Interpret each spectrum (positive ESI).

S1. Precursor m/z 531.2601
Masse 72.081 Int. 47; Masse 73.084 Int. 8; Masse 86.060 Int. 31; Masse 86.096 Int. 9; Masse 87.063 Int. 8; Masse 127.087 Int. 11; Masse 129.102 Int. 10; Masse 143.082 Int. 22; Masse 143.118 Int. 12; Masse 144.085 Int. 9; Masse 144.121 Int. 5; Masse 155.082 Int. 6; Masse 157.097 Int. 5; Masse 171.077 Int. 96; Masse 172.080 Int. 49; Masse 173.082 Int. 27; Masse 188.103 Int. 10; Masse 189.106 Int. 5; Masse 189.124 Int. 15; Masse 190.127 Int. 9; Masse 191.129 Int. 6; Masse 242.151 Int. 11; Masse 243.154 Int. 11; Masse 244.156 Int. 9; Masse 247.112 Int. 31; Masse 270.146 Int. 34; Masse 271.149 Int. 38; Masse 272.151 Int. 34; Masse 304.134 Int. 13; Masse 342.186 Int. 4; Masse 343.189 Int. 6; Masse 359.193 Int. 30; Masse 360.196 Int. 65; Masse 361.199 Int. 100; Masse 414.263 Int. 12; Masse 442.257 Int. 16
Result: Fragments with one fitting formula: 171.077 C7H11N2O3+, 157.097 C7H13N2O2+, 155.082 C7H11N2O2+, 143.118 C7H15N2O+, 143.082 C6H11N2O2+, 129.102 C6H13N2O+, 127.087 C6H11N2O+, 86.096 C5H12N+, 86.060 C4H8NO+, 72.081 C4H10N+. tR 3.2 min.

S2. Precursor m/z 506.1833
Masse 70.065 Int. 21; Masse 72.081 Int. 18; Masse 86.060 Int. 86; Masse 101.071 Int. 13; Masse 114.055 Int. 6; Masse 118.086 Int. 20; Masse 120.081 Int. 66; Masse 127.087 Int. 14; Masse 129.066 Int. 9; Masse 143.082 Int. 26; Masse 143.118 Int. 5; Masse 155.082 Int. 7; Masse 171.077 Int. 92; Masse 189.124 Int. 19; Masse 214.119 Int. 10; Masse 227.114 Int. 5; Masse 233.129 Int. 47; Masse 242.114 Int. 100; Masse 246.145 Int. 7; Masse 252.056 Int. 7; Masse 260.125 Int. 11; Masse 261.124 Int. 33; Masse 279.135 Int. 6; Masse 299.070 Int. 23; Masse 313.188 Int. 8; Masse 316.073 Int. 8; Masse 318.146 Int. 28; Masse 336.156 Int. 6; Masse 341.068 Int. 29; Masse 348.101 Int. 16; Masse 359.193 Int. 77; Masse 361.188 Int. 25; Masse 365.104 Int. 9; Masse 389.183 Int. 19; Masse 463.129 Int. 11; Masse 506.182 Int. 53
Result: Fragments with one fitting formula: 171.077 C7H11N2O3+, 155.082 C7H11N2O2+, 143.118 C7H15N2O+, 143.082 C6H11N2O2+, 129.066 C5H9N2O2+, 127.087 C6H11N2O+, 120.081 C8H10N+, 118.086 C5H12NO2+, 114.055 C5H8NO2+, 101.071 C4H9N2O+, 86.060 C4H8NO+, 72.081 C4H10N+, 70.065 C4H8N+. Commonly read as 120.081 (phenylalanine immonium), 70.065 (proline immonium), though other structures fit. tR 3.2 min.

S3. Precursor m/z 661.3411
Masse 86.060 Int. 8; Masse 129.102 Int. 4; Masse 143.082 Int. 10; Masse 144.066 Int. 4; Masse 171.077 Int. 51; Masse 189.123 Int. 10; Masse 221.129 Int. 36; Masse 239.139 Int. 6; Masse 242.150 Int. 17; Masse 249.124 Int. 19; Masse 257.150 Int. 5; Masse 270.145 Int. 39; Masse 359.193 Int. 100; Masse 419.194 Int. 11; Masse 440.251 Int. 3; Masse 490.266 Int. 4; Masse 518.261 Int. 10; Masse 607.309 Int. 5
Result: Candidate ion formulas, none certain: C28H49N6O12+ (100% of fragment height). Fragments with one fitting formula: 171.077 C7H11N2O3+, 143.082 C6H11N2O2+, 86.060 C4H8NO+. tR 3.2 min.

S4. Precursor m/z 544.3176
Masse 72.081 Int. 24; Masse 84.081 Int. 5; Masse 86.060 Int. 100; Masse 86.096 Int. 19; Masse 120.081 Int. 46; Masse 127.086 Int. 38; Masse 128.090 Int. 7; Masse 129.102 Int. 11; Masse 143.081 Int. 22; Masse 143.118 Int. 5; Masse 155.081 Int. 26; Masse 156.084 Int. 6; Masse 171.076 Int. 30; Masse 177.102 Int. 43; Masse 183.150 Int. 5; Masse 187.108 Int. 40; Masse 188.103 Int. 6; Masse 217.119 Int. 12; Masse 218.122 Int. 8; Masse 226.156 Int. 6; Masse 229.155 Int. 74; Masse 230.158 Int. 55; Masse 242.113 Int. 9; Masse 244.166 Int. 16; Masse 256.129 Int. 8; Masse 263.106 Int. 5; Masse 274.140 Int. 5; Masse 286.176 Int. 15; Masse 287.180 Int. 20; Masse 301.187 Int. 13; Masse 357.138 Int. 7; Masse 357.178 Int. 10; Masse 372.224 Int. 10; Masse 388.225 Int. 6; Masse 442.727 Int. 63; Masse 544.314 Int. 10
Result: Fragments with one fitting formula: 171.076 C7H11N2O3+, 155.081 C7H11N2O2+, 143.081 C6H11N2O2+, 129.102 C6H13N2O+, 127.086 C6H11N2O+, 120.081 C8H10N+, 86.096 C5H12N+, 86.060 C4H8NO+, 84.081 C5H10N+, 72.081 C4H10N+. Commonly read as 120.081 (phenylalanine immonium), 86.096 (leucine or isoleucine immonium), though other structures fit. tR 3.2 min.

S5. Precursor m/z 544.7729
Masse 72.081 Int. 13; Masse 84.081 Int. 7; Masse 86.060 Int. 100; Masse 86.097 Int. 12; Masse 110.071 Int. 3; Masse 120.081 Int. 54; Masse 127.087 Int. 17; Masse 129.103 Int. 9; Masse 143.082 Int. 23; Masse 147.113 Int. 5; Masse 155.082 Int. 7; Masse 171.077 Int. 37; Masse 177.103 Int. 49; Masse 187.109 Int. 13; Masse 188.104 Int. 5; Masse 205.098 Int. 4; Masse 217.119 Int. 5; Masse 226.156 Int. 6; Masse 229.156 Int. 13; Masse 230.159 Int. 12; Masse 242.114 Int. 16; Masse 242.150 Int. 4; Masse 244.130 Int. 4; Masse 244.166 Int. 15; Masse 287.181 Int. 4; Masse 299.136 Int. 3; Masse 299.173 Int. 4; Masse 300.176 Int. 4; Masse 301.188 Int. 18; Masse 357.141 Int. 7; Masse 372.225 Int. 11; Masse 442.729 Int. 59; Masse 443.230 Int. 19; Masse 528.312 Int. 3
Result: Fragments with one fitting formula: 171.077 C7H11N2O3+, 143.082 C6H11N2O2+, 129.103 C6H13N2O+, 127.087 C6H11N2O+, 120.081 C8H10N+, 86.097 C5H12N+, 86.060 C4H8NO+, 84.081 C5H10N+, 72.081 C4H10N+. Commonly read as 120.081 (phenylalanine immonium), though other structures fit. tR 3.3 min.

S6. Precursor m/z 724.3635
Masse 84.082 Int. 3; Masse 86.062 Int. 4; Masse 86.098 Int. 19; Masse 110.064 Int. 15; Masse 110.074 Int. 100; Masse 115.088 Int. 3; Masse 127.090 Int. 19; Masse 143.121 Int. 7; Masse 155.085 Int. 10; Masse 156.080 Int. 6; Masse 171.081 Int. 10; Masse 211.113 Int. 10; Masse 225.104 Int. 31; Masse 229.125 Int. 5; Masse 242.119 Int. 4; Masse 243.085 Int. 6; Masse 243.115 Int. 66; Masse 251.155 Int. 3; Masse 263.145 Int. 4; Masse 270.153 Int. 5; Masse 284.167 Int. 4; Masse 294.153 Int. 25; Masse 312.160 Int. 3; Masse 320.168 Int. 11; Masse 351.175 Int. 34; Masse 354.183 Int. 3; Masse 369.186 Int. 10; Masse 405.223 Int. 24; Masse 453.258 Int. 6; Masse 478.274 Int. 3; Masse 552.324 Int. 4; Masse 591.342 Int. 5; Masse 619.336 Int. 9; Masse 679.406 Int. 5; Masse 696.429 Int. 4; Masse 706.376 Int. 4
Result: Fragments with one fitting formula: 156.080 C11H10N+, 155.085 C12H11+. tR 3.3 min.

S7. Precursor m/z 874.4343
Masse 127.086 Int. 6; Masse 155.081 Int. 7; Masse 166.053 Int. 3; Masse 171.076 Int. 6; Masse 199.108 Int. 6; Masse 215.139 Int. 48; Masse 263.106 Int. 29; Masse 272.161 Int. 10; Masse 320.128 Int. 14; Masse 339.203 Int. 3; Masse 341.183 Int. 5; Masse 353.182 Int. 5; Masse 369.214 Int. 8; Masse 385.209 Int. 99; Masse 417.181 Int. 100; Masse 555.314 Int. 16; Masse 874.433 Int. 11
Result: Fragments with one fitting formula: 171.076 C7H11N2O3+, 155.081 C7H11N2O2+, 127.086 C6H11N2O+. tR 3.3 min.

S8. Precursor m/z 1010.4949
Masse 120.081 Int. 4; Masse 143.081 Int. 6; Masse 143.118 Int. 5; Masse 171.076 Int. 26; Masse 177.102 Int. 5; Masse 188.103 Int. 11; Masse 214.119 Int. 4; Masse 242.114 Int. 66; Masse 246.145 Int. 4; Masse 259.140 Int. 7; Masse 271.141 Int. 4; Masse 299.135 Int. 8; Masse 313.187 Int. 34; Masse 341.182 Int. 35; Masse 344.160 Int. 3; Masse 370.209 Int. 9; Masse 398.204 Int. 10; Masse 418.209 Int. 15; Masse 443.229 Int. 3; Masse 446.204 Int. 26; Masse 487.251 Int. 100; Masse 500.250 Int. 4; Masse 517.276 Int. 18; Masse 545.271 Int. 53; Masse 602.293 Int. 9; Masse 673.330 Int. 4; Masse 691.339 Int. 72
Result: Fragments with one fitting formula: 171.076 C7H11N2O3+, 143.081 C6H11N2O2+. tR 3.3 min.

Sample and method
Source: Burkholderia
Mass spectrometer: Orbitrap ID-X
This injection: medium: 2S4G; extract: butanol; method: Orbitrap ID-X LC-MS/MS
Title: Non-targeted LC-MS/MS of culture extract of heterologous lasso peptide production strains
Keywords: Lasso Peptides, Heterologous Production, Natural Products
